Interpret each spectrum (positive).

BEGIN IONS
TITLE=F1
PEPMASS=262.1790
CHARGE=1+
81.070 4 C6H9+
95.085 4 C7H11+
109.101 3 C8H13+
124.039 9 C6H6NO2+
138.054 4 C7H8NO2+
166.086 3 C9H12NO2+ (C7H12 lost)
177.090 3 C11H13O2+ (C5H11N lost)
178.094 4
205.085 3
206.089 3
216.017 8
217.085 5
218.089 3
219.065 4
221.079 3
245.078 3
245.225 4
262.179 100 C16H24NO2+ precursor
END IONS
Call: Likely formula C16H23NO2 ([M+H]+, ion C16H24NO2+). This scan alone may not settle the call. Confidence 0.83. tR 45 s.
Possible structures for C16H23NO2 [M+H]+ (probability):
- deoxy-PF1140, CC1CC(C)C2c3c(ccnc3O)OC(C)C2(C)C1: 7%
- C=CC1(C)CC(C)CC(C)C1c1c(O)cc[nH]c1=O: 6%
- CCC1CC(CC)C2C3CC(c4c(O)[nH]c(O)c43)C12: 3%
- none of these: 84%

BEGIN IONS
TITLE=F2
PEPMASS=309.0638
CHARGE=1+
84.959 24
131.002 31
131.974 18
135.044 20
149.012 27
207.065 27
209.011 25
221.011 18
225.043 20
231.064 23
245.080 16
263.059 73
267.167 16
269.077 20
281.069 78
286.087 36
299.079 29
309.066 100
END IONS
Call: Mass differences fit CO to 281.069, CH2O2 to 263.059. tR 142 s.

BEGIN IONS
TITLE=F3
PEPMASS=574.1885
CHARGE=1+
84.081 3
217.085 33 C13H13O3+
218.089 3
233.081 3
235.096 18 C13H15O4+
243.064 11 C14H11O4+
261.075 100 C14H13O5+
262.079 9
279.086 18 C14H15O6+
283.057 16
291.053 6
309.065 3
315.046 26
317.032 3
335.043 14
353.054 6
533.113 8
551.120 4
END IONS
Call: Ion formula probably C28H32NO12+. Another ion of the same compound would help confirm this. Confidence 0.57. tR 213 s.

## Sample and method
Species: Alternaria
Acquired on: Q Exactive
Sample: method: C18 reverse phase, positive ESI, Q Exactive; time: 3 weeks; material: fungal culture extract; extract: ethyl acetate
Data set: Chemical and Genetic Fungal Diversity
Keywords: LCMS, ALTERNARIA
